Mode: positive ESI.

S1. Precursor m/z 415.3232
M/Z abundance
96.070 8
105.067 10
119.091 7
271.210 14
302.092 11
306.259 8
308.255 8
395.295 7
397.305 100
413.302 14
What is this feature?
Best ion formula, uncertain: C27H43O3+. (p = 0.64). Elutes at 1254 s.

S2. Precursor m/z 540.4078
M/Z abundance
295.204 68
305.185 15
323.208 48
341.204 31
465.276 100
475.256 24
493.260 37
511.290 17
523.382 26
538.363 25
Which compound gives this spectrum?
Neutral losses: NH3 to 523.382. No confident formula. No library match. Elutes at 1343 s.

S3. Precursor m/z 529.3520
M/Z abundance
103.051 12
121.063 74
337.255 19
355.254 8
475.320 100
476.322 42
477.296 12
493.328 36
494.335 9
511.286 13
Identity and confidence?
Neutral losses: 2 H2O to 493.328, 3 H2O to 475.320. Best ion formula, uncertain: C32H49O6+. (p = 0.59). Elutes at 1266 s.

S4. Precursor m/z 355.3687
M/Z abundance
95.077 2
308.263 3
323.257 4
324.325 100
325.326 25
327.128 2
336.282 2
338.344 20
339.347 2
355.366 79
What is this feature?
Neutral losses: CH5N to 324.325. Candidate ion formulas, none certain: C22H47N2O+ (41% of fragment height). Top candidate: [M+H]+ of C22H46N2O. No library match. Elutes at 1302 s.

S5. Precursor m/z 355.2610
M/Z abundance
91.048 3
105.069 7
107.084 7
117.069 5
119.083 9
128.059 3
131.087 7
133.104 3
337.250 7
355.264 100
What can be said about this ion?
Neutral losses: H2O to 337.250. Best ion formula, uncertain: C24H35O2+. This spectrum alone may not be enough to confirm it. Elutes at 1426 s.

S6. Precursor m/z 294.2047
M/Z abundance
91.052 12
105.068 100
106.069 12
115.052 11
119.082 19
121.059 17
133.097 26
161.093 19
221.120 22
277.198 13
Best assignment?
The ion is C17H28NO3+. A better scan would help confirm this. Some main peaks are unassigned, so the spectrum may be mixed. Elutes at 1411 s.

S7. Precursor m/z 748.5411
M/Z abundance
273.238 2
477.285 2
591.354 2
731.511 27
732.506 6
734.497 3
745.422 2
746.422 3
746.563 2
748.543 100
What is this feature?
Neutral losses: NH3 to 731.511. Candidate ion formulas, none certain: C42H74N3O8+ (64% of fragment height); C49H70N3O3+ (60% of fragment height). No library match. Elutes at 1386 s.

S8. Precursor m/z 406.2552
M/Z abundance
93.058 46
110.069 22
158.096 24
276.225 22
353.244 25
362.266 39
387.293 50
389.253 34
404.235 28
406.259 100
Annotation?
Small ions: 158.096 C11H12N+. No confident formula. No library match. Elutes at 1322 s.

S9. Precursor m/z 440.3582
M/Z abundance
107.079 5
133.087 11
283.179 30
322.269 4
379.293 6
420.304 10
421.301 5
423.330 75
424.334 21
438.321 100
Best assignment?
Neutral losses: NH3 to 423.330. Best ion formula, uncertain: C22H50NO7+. This spectrum alone may not be enough to confirm it. Some main peaks are unassigned, so the spectrum may be mixed. Elutes at 1416 s.

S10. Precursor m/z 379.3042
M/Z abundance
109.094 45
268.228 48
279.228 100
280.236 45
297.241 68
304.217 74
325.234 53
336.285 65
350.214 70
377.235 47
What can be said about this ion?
No confident formula. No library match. Elutes at 1419 s.

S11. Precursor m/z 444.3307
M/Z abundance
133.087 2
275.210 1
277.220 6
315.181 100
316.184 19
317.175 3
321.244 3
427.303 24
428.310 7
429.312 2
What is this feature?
Neutral losses: NH3 to 427.303. Likely CC(C)(C)CC(C)(C)c1ccc(OCCOCCOCCOCCOCCO)cc1 (C24H42O6, [M+NH4]+). (p = 0.73). Elutes at 1440 s.
Structure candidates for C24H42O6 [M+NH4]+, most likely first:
73% CC(C)(C)CC(C)(C)c1ccc(OCCOCCOCCOCCOCCO)cc1
27% something else

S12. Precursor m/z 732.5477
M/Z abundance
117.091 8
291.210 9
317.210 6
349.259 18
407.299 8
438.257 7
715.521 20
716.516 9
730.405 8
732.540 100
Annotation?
Neutral losses: NH3 to 715.521. Candidate ion formulas, none certain: C49H70N3O2+ (74% of fragment height); C42H74N3O7+ (77% of fragment height); C40H75N3NaO7+ (77% of fragment height). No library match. Elutes at 1300 s.

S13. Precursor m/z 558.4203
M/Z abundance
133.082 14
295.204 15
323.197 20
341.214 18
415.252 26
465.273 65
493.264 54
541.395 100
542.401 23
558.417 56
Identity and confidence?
Neutral losses: NH3 to 541.395. No confident formula. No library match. Elutes at 1295 s.

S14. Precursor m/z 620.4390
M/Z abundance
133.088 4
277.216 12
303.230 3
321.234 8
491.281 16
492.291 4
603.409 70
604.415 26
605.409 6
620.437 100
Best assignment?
Neutral losses: NH3 to 603.409. [M+NH4]+ of C32H58O10; best candidate, uncertain: Igepal CA, CC(C)(C)CC(C)(C)c1ccc(OCCOCCOCCOCCOCCOCCOCCOCCOCCO)cc1. (p = 0.51). Elutes at 1421 s.
Structure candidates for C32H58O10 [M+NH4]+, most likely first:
51% Igepal CA, CC(C)(C)CC(C)(C)c1ccc(OCCOCCOCCOCCOCCOCCOCCOCCOCCO)cc1
49% something else

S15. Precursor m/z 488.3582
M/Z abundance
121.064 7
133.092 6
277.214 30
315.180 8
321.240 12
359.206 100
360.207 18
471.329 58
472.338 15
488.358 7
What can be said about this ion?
Neutral losses: NH3 to 471.329. Likely CC(C)(C)CC(C)(C)c1ccc(OCCOCCOCCOCCOCCOCCO)cc1 (C26H46O7, [M+NH4]+). Likely class: Benzene and substituted derivatives. (p = 0.73). Elutes at 1437 s.
Structure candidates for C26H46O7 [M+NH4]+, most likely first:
73% CC(C)(C)CC(C)(C)c1ccc(OCCOCCOCCOCCOCCOCCO)cc1
27% something else

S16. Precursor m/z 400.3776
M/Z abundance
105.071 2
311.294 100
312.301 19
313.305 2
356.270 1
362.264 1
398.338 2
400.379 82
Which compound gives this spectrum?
[M]+ of C24H50NO3; a weak lead is 2-hydroxyethyl-dimethyl-(2-octadecanoyloxyethyl)azanium, CCCCCCCCCCCCCCCCCC(=O)OCC[N+](C)(C)CCO or something close to it. (p = 0.59). Elutes at 1383 s.
Structure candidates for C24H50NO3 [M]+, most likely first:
59% 2-hydroxyethyl-dimethyl-(2-octadecanoyloxyethyl)azanium, CCCCCCCCCCCCCCCCCC(=O)OCC[N+](C)(C)CCO
41% something else

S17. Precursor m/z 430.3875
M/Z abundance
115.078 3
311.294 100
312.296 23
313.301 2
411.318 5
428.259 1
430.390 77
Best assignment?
[M]+ of C25H52NO4; a weak lead is bis(2-hydroxyethyl)-methyl-(2-octadecanoyloxyethyl)azanium, CCCCCCCCCCCCCCCCCC(=O)OCC[N+](C)(CCO)CCO or something close to it. (p = 0.62). Elutes at 1356 s.
Structure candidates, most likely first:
62% bis(2-hydroxyethyl)-methyl-(2-octadecanoyloxyethyl)azanium, CCCCCCCCCCCCCCCCCC(=O)OCC[N+](C)(CCO)CCO as [M]+
4% 2-(2-prop-2-enoxyethoxy)ethyl octadecanoate, C=CCOCCOCCOC(=O)CCCCCCCCCCCCCCCCC as [M+NH4]+
3% 2-[2-[2-(methylamino)ethoxy]ethoxy]ethyl octadecanoate, CCCCCCCCCCCCCCCCCC(=O)OCCOCCOCCNC as [M+H]+
31% something else

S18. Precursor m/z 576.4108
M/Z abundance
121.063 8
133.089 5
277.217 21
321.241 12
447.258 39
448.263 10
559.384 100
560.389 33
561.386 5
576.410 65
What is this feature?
Neutral losses: NH3 to 559.384. [M+NH4]+ of C30H54O9; best candidate, uncertain: Anapoe-X-114, CC(C)(C)CC(C)(C)c1ccc(OCCOCCOCCOCCOCCOCCOCCOCCO)cc1. Likely class: Benzene and substituted derivatives. (p = 0.63). Elutes at 1428 s.
Structure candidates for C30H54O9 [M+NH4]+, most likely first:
63% Anapoe-X-114, CC(C)(C)CC(C)(C)c1ccc(OCCOCCOCCOCCOCCOCCOCCOCCO)cc1
37% something else

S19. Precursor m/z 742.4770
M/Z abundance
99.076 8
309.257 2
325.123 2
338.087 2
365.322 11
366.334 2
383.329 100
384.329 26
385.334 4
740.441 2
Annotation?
C39H68NO12+; most likely C39H64O12 as [M+NH4]+. No structure assigned. Likely class: Steroids and steroid derivatives. (p = 0.81). Elutes at 1380 s.
Structure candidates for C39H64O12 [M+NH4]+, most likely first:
24% 1-Hydroxyvitamin D3 cellobioside, C=C1C(=CC=C2CCCC3(C)C2CCC3C(C)CCCC(C)C)CC(OC2OC(CO)C(OC3OC(CO)C(O)C(O)C3O)C(O)C2O)CC1O
76% something else

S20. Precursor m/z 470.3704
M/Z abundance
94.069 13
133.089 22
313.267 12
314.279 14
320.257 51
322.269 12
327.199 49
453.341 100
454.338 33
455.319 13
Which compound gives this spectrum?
Neutral losses: NH3 to 453.341. No confident formula. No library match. Elutes at 1301 s.

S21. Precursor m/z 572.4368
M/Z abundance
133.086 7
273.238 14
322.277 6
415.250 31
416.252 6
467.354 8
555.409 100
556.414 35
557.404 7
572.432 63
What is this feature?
Neutral losses: NH3 to 555.409. C28H62NO10+; most likely C28H58O10 as [M+NH4]+. No structure assigned. Likely class: Organooxygen compounds. (p = 0.84). Elutes at 1402 s.
Structure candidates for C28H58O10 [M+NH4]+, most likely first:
49% CCCCCCCCCCOCCOCCOCCOCCOCCOCCOCCOCCOCCO
4% CC(C)CCCCCCCOCCOCCOCCOCCOCCOCCOCCOCCOCCO
47% something else

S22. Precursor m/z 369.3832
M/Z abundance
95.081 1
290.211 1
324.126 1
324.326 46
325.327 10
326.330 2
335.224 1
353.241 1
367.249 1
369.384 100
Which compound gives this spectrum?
Neutral losses: C2H7N to 324.326. Likely Stearamidopropyl dimethylamine, CCCCCCCCCCCCCCCCCC(=O)NCCCN(C)C or a close isomer (C23H48N2O, [M+H]+). Likely class: Fatty Acyls. (p = 0.80). Elutes at 1312 s.
Structure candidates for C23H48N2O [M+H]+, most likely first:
80% Stearamidopropyl dimethylamine, CCCCCCCCCCCCCCCCCC(=O)NCCCN(C)C
20% something else

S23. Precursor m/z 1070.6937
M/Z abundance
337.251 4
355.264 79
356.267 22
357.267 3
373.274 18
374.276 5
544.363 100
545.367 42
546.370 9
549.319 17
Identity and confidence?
Best ion formula, uncertain: C64H96NO12+. This ion alone may not settle the call. Some main peaks are unassigned, so the spectrum may be mixed. Elutes at 1428 s.

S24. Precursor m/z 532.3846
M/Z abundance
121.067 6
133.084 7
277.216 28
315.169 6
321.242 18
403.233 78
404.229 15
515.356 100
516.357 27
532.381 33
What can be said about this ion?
Neutral losses: NH3 to 515.356. [M+NH4]+ of C28H50O8; best candidate, uncertain: CC(C)(C)CC(C)(C)c1ccc(OCCOCCOCCOCCOCCOCCOCCO)cc1. Likely class: Benzene and substituted derivatives. (p = 0.62). Elutes at 1431 s.
Structure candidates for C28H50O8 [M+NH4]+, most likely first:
62% CC(C)(C)CC(C)(C)c1ccc(OCCOCCOCCOCCOCCOCCOCCO)cc1
3% CCCCCC(C)(C)c1ccc(OCCOCCOCCOCCOCCOCCOCCO)cc1
35% something else

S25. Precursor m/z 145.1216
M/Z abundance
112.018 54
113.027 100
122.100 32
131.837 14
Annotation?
Best ion formula, uncertain: C8H17O2+. Some main peaks are unassigned, so the spectrum may be mixed. Elutes at 1434 s.

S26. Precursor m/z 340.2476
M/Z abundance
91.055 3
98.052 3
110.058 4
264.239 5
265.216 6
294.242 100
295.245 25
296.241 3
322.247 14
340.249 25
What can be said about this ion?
Neutral losses: CH2O2 to 294.242. Best ion formula, uncertain: C19H34NO4+. (p = 0.57). Elutes at 1340 s.
Structure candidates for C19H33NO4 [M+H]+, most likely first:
14% CCOC1CC(NC(=O)C2CCC(C(C)C)CC2)(C(=O)O)C1(C)C
86% something else

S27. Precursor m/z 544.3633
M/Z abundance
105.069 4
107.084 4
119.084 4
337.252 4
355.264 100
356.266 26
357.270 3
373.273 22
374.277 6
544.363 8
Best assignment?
C32H50NO6+; most likely C32H46O6 as [M+NH4]+. No structure assigned. Likely class: Steroids and steroid derivatives. (p = 0.76). Elutes at 1427 s.

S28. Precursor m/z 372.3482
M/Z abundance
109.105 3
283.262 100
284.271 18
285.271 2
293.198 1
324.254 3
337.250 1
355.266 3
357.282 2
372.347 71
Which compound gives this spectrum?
Likely 2-hexadecanoyloxyethyl-(2-hydroxyethyl)-dimethylazanium, CCCCCCCCCCCCCCCC(=O)OCC[N+](C)(C)CCO or a close isomer (C22H46NO3, [M]+). (p = 0.81). Elutes at 1260 s.
Structure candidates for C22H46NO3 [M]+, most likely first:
81% 2-hexadecanoyloxyethyl-(2-hydroxyethyl)-dimethylazanium, CCCCCCCCCCCCCCCC(=O)OCC[N+](C)(C)CCO
19% something else

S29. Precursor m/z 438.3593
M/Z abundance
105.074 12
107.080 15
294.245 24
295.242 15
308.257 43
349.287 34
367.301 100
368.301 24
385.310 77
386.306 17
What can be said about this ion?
Best ion formula, uncertain: C26H48NO4+. Likely class: Steroids and steroid derivatives. (p = 0.80). Elutes at 1275 s.

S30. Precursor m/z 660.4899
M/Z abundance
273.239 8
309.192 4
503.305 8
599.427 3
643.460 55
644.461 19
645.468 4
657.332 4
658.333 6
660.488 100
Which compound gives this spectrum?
Neutral losses: NH3 to 643.460. Best ion formula, uncertain: C32H70NO12+. Likely class: Organooxygen compounds. (p = 0.80). Elutes at 1394 s.

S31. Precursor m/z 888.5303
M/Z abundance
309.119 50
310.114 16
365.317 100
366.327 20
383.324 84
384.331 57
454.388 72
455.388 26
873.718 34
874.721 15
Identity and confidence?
Best ion formula, uncertain: C45H78NO16+. (p = 0.53). Elutes at 1269 s.

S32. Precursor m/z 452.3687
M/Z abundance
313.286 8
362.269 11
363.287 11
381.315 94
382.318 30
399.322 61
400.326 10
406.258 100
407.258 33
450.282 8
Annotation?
No confident formula. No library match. Elutes at 1325 s.

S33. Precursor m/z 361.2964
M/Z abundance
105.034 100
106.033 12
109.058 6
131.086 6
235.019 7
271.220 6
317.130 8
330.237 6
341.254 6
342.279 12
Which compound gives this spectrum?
Candidate ion formulas, none certain: C20H41O5+ (31% of fragment height). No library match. Elutes at 1438 s.

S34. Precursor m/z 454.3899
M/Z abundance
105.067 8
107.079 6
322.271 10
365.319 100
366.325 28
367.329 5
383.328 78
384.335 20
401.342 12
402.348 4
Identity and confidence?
[M+NH4]+ of C27H48O4; a weak lead is 5beta-cholestane-3alpha,7alpha,12alpha,26-tetrol, CC(CO)CCCC(C)C1CCC2C3C(O)CC4CC(O)CCC4(C)C3CC(O)C12C or something close to it. Likely class: Steroids and steroid derivatives. (p = 0.57). Elutes at 1271 s.
Structure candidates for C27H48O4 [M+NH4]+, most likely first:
8% Cholestane-3,7,12,25-tetrol, CC(CCCC(C)(C)O)C1CCC2C3C(O)CC4CC(O)CCC4(C)C3CC(O)C12C
5% 5beta-Cholestane-3alpha,7alpha,12alpha,23-tetrol, CC(C)CC(O)CC(C)C1CCC2C3C(O)CC4CC(O)CCC4(C)C3CC(O)C12C
4% 5beta-cholestane-3alpha,7alpha,12alpha,24-tetrol, CC(C)C(O)CCC(C)C1CCC2C3C(O)CC4CC(O)CCC4(C)C3CC(O)C12C
3% 5beta-cholestane-3alpha,7alpha,12alpha,26-tetrol, CC(CO)CCCC(C)C1CCC2C3C(O)CC4CC(O)CCC4(C)C3CC(O)C12C
80% something else

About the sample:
Species: Bacillus subtilis
MS platform: micrOTOF-Q II
Insecticidal activity class: C
Medium: A1 liquid medium
Extract: ethyl acetate
Method: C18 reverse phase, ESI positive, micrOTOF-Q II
Material: bacterial culture extract
Data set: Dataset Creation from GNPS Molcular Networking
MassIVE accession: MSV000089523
